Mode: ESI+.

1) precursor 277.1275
[157.0497, 1.00] (C7H9O4+ loss of C5H12O3)
[133.0496, 0.17] (C5H9O4+ loss of C7H12O3)
[129.0183, 0.10] (C5H5O4+ loss of C7H16O3)
[105.0183, 0.07] (C3H5O4+ loss of C9H16O3)
[95.0856, 0.06] (C7H11+ loss of C5H10O7)
[203.0913, 0.04]
[107.0857, 0.03]
[133.1013, 0.03]
ID: [M+H]+ of C12H20O7; probably Triethyl citrate, CCOC(=O)CC(O)(CC(=O)OCC)C(=O)OCC or a near isomer. Observed at 3.5 min.
Structure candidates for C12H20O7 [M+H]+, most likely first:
- Triethyl citrate, CCOC(=O)CC(O)(CC(=O)OCC)C(=O)OCC 0.35
- something else 0.65

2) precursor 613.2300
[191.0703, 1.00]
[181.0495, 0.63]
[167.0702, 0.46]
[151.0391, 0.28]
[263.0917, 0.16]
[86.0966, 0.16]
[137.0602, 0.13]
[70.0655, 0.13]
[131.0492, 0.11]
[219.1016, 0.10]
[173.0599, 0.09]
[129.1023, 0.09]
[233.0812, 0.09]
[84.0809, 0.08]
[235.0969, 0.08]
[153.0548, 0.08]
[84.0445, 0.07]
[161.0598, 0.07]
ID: Fragments with one fitting formula: 86.0966 C5H12N+, 84.0809 C5H10N+, 84.0445 C4H6NO+, 70.0655 C4H8N+. Observed at 3.7 min.

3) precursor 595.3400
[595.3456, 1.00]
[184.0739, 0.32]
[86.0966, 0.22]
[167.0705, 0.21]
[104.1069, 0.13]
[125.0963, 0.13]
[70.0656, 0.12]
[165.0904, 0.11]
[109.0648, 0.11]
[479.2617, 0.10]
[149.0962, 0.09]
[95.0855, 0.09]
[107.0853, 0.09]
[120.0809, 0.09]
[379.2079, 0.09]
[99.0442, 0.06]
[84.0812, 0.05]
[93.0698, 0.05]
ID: Fragments with one fitting formula: 120.0809 C8H10N+, 107.0853 C8H11+, 104.1069 C5H14NO+, 95.0855 C7H11+, 93.0698 C7H9+, 86.0966 C5H12N+, 84.0812 C5H10N+, 70.0656 C4H8N+. Often a marker: 120.0809 (phenylalanine immonium), 104.1069 (choline), 84.0812 (lysine or pipecolate immonium); isomers are possible. Observed at 3.7 min.

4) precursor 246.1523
[246.1526, 1.00] (C12H24NO2S+ (precursor))
[229.1258, 0.83] (C12H21O2S+ loss of NH3)
[142.1591, 0.67] (C9H20N+ loss of C3H4O2S)
[81.0701, 0.45] (C6H9+ loss of C6H15NO2S)
[97.1012, 0.40] (C7H13+ loss of C5H11NO2S)
[125.0962, 0.38]
[200.1468, 0.34] (C11H22NS+ loss of CH2O2)
[87.0264, 0.31] (C4H7S+ loss of C8H17NO2)
[189.1122, 0.29]
[83.0857, 0.27] (C6H11+ loss of C6H13NO2S)
[67.0546, 0.27] (C5H7+ loss of C7H17NO2S)
[69.0702, 0.23] (C5H9+ loss of C7H15NO2S)
[194.1065, 0.21]
[55.0548, 0.18] (C4H7+ loss of C8H17NO2S)
[185.1012, 0.16]
[86.9901, 0.13] (C3H3OS+ loss of C9H21NO)
[76.0218, 0.13] (C2H6NS+ loss of C10H18O2)
[101.0420, 0.13] (C5H9S+ loss of C7H15NO2)
ID: [M+H]+ of C12H23NO2S; best candidate, uncertain: 2-octyl-1,3-thiazolidine-4-carboxylic acid, CCCCCCCCC1NC(C(=O)O)CS1. Likely class: Carboxylic acids and derivatives. Observed at 3.8 min.
Structure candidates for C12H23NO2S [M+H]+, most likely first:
- 2-octyl-1,3-thiazolidine-4-carboxylic acid, CCCCCCCCC1NC(C(=O)O)CS1 0.67
- something else 0.33

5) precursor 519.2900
[519.2920, 1.00] (C27H44NaO8+ (precursor))
[125.0960, 0.20]
[107.0857, 0.17] (C8H11+)
[81.0701, 0.13] (C6H9+)
[121.1009, 0.12]
[99.0441, 0.12] (C5H7O2+)
[109.0651, 0.12] (C7H9O+)
[93.0700, 0.11] (C7H9+)
[123.0806, 0.11]
[95.0493, 0.10] (C6H7O+)
[153.0912, 0.10] (C9H13O2+)
[95.0857, 0.10] (C7H11+)
[109.1014, 0.10] (C8H13+)
[133.1010, 0.09]
[149.0962, 0.09] (C10H13O+)
[111.0803, 0.09] (C7H11O+)
[135.0804, 0.09] (C9H11O+)
[163.1117, 0.08] (C11H15O+)
ID: Ion formula probably C27H44NaO8+. Another ion of the same compound would help confirm this. Observed at 4.0 min.

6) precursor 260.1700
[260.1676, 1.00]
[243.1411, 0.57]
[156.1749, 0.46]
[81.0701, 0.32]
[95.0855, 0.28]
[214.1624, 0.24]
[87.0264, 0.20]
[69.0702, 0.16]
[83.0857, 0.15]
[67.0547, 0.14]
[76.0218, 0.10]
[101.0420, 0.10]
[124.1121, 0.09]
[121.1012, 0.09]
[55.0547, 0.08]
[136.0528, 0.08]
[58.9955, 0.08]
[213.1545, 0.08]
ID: Fragments with one fitting formula: 156.1749 C10H22N+, 81.0701 C6H9+, 69.0702 C5H9+, 67.0547 C5H7+, 55.0547 C4H7+. Observed at 4.1 min.

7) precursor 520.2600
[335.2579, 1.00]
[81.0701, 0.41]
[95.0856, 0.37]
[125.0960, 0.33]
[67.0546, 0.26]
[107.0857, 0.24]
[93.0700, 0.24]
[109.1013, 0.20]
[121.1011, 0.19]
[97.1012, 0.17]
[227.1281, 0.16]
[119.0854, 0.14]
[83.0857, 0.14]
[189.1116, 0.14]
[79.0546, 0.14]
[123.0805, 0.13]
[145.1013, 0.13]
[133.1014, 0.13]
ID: Fragments with one fitting formula: 145.1013 C11H13+, 119.0854 C9H11+, 109.1013 C8H13+, 107.0857 C8H11+, 97.1012 C7H13+, 95.0856 C7H11+, 93.0700 C7H9+, 83.0857 C6H11+, 81.0701 C6H9+, 79.0546 C6H7+, 67.0546 C5H7+. Observed at 4.1 min.

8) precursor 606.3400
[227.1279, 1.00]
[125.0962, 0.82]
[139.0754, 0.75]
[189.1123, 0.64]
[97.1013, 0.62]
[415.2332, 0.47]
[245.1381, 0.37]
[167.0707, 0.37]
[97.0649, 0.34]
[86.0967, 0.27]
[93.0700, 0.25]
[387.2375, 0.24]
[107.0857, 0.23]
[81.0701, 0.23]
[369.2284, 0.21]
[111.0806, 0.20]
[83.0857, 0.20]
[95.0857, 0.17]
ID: Fragments with one fitting formula: 107.0857 C8H11+, 97.1013 C7H13+, 95.0857 C7H11+, 93.0700 C7H9+, 86.0967 C5H12N+, 83.0857 C6H11+, 81.0701 C6H9+. Often a marker: 86.0967 (leucine or isoleucine immonium); isomers are possible. Candidate ion formulas, none certain: C29H53NO10P+ 0.41. Observed at 4.3 min.

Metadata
Organism or sample type: Homo sapiens
Acquired on: Q Exactive
Preparation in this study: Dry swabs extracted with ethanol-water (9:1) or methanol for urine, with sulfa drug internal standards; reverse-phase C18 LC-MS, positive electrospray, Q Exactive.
Sample: clinical group: healthy; extract: ethanol-water (9:1); material: vagina; method: C18 positive ESI, Q Exactive
Data set: Amerindians UrbanizationGradient
